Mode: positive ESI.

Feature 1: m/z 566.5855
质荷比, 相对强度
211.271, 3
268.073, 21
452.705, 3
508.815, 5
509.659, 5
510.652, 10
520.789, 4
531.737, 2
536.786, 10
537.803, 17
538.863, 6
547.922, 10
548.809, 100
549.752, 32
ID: Ion formula C37H76NO2+; adduct and structure open. A better scan would help confirm this. Retention time: 64.0 min.

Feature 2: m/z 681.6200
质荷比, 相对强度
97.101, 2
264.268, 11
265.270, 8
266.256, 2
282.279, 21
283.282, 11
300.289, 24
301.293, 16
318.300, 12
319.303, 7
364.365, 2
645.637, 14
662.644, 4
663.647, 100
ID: Likely inorganic or metal-containing ion. A better scan would help confirm this. Retention time: 64.1 min.

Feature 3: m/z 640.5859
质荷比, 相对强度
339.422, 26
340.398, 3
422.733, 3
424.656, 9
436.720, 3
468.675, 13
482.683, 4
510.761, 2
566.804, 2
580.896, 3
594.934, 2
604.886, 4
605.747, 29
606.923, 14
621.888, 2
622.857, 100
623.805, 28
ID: Best ion formula, uncertain: C39H78NO5+. Some main peaks are unassigned, so the spectrum may be mixed. Retention time: 64.2 min.

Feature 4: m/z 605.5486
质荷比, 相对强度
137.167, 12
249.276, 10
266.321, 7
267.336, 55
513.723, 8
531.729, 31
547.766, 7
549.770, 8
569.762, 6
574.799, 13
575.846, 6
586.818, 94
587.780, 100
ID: Ion formula C39H73O4+; adduct and structure open. A better scan would help confirm this. Retention time: 64.2 min.

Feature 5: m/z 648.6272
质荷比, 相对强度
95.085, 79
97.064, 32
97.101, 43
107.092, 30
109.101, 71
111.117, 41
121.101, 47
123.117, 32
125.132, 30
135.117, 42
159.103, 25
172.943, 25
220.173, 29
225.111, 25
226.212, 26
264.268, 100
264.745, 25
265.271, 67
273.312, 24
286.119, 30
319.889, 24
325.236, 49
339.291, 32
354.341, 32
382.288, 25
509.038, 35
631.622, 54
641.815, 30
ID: Best ion formula, uncertain: C42H82NO3+. Retention time: 64.2 min.
Peak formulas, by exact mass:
  m/z 95.085 C7H11+
  m/z 97.064 C6H9O+
  m/z 97.101 C7H13+
  m/z 109.101 C8H13+
  m/z 111.117 C8H15+
  m/z 121.101 C9H13+
  m/z 123.117 C9H15+
  m/z 125.132 C9H17+
  m/z 135.117 C10H15+
  m/z 264.268 C18H34N+
  m/z 339.291 C21H39O3+

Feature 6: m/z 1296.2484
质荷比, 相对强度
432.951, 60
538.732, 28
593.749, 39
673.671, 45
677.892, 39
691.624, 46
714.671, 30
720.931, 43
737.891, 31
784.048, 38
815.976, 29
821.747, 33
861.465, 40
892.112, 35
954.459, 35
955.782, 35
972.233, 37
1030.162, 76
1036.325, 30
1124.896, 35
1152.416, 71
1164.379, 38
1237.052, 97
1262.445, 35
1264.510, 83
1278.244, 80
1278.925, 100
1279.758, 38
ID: Best ion formula, uncertain: C84H163N2O6+. This ion alone may not settle the call. Some main peaks are unassigned, so the spectrum may be mixed. Retention time: 64.3 min.

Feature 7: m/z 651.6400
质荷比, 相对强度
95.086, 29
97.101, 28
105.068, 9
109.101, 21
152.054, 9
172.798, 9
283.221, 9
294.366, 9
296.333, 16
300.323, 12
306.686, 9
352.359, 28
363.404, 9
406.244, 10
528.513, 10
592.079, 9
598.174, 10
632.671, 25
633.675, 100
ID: Low-mass fragments fit 109.101 C8H13+, 97.101 C7H13+, 95.086 C7H11+. Formula: undetermined. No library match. Retention time: 64.4 min.

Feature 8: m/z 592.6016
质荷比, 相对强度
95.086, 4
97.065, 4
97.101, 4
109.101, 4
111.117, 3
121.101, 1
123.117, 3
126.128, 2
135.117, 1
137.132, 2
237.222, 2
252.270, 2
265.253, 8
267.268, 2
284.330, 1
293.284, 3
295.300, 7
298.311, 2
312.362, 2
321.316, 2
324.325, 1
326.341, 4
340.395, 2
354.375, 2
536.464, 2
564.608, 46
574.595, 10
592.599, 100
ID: Likely formula C39H77NO2 ([M+H]+, ion C39H78NO2+). Retention time: 64.4 min.
Peak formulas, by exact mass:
  m/z 95.086 C7H11+
  m/z 97.065 C6H9O+
  m/z 97.101 C7H13+
  m/z 109.101 C8H13+
  m/z 111.117 C8H15+
  m/z 123.117 C9H15+
  m/z 137.132 C10H17+
  m/z 265.253 C18H33O+
  m/z 293.284 C20H37O+
  m/z 295.300 C20H39O+
  m/z 298.311 C19H40NO+
  m/z 312.362 C21H46N+
  m/z 321.316 C22H41O+
  m/z 326.341 C21H44NO+
  m/z 340.395 C23H50N+
  m/z 564.608 C38H78NO+ (loss of CO)
  m/z 574.595 C39H76NO+ (loss of H2O)
  m/z 592.599 C39H78NO2+ (precursor)

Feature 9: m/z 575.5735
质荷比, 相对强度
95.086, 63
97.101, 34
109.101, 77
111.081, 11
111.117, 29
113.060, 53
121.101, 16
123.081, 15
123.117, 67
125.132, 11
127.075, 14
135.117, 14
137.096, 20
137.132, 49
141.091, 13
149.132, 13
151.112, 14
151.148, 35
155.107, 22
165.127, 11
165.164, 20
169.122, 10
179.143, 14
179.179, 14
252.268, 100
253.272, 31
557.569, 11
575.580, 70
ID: Best ion formula, uncertain: C39H75O2+. Retention time: 64.4 min.
Peak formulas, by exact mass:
  m/z 95.086 C7H11+
  m/z 97.101 C7H13+
  m/z 109.101 C8H13+
  m/z 111.081 C7H11O+
  m/z 111.117 C8H15+
  m/z 113.060 C6H9O2+
  m/z 121.101 C9H13+
  m/z 123.081 C8H11O+
  m/z 123.117 C9H15+
  m/z 125.132 C9H17+
  m/z 127.075 C7H11O2+
  m/z 135.117 C10H15+
  m/z 137.096 C9H13O+
  m/z 137.132 C10H17+
  m/z 141.091 C8H13O2+
  m/z 149.132 C11H17+
  m/z 151.112 C10H15O+
  m/z 151.148 C11H19+
  m/z 155.107 C9H15O2+
  m/z 165.127 C11H17O+
  m/z 165.164 C12H21+
  m/z 169.122 C10H17O2+
  m/z 179.143 C12H19O+
  m/z 179.179 C13H23+
  m/z 557.569 C39H73O+ (loss of H2O)
  m/z 575.580 C39H75O2+ (precursor)

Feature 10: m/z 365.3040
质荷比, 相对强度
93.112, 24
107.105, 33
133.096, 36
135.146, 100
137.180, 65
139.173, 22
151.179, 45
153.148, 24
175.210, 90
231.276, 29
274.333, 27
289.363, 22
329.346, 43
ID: Ion formula C23H41O3+; adduct and structure open. A better scan would help confirm this. Some main peaks are unassigned, so the spectrum may be mixed. Retention time: 64.5 min.

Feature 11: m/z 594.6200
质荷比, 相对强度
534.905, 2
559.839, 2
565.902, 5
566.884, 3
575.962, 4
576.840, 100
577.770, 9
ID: Likely inorganic or metal-containing ion. A better scan would help confirm this. Retention time: 64.5 min.

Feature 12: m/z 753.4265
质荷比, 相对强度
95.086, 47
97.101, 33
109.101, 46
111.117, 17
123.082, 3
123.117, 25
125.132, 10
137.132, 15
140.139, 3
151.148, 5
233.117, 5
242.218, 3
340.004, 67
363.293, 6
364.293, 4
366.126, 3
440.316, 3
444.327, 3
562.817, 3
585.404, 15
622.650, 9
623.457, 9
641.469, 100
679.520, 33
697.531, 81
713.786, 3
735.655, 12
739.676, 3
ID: Low-mass fragments fit 151.148 C11H19+, 137.132 C10H17+, 125.132 C9H17+, 123.117 C9H15+, 111.117 C8H15+, 109.101 C8H13+, 97.101 C7H13+, 95.086 C7H11+. Formula: undetermined. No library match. Retention time: 64.5 min.

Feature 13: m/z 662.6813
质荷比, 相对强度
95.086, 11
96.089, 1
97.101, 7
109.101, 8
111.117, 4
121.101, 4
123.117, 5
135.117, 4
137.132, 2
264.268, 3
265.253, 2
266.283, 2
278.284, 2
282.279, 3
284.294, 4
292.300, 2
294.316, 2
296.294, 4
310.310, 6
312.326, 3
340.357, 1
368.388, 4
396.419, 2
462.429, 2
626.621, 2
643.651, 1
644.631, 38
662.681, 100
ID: Likely inorganic or metal-containing ion. A better scan would help confirm this. Retention time: 64.5 min.

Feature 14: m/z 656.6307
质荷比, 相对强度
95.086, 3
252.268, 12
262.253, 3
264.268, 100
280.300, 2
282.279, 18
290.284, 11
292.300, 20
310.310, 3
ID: Best ion formula, uncertain: C44H82NO2+. Retention time: 64.6 min.
Peak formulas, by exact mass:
  m/z 252.268 C17H34N+
  m/z 264.268 C18H34N+
  m/z 282.279 C18H36NO+
  m/z 290.284 C20H36N+
  m/z 292.300 C20H38N+

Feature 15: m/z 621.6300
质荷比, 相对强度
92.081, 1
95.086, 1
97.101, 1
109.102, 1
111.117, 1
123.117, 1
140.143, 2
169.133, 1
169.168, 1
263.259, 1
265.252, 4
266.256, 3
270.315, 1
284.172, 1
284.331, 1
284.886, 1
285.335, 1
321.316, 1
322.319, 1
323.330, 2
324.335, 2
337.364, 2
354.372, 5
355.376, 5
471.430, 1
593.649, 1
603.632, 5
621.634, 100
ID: Best ion formula, uncertain: C40H81N2O2+. This ion alone may not settle the call. Retention time: 64.6 min.

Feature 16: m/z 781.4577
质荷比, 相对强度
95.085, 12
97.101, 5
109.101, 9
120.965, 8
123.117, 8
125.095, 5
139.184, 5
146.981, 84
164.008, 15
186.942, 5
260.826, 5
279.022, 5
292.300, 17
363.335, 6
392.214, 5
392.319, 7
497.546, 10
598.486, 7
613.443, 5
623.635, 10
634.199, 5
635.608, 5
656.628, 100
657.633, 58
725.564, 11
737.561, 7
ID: Low-mass fragments fit 123.117 C9H15+, 109.101 C8H13+, 97.101 C7H13+, 95.085 C7H11+. Formula: undetermined. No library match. Retention time: 64.6 min.

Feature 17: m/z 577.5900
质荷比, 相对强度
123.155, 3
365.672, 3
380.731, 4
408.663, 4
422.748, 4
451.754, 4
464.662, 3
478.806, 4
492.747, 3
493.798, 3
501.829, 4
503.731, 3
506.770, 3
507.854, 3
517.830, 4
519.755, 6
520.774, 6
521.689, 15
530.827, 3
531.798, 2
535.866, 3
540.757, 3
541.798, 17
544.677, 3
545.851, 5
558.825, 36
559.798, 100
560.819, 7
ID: Best ion formula, uncertain: C39H77O2+. A better scan would help confirm this. Retention time: 64.7 min.

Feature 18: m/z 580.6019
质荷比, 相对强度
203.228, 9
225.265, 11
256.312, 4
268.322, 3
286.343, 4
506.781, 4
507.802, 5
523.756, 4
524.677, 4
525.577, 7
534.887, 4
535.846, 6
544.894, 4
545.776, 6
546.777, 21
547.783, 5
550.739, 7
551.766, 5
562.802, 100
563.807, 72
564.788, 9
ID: Ion formula C38H78NO2+; adduct and structure open. A better scan would help confirm this. Retention time: 64.7 min.

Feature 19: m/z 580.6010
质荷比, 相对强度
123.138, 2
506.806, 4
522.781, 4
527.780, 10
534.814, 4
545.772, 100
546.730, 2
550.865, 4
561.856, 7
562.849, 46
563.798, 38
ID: Ion formula C38H78NO2+; adduct and structure open. A better scan would help confirm this. Some main peaks are unassigned, so the spectrum may be mixed. Retention time: 64.8 min.

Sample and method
Sample origin: Homo sapiens
MS platform: LTQ Orbitrap Velos
Method: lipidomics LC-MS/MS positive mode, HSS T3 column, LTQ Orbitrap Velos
Time: 36 h
Treatment: mock infection
Material: primary human airway epithelial cells
Study: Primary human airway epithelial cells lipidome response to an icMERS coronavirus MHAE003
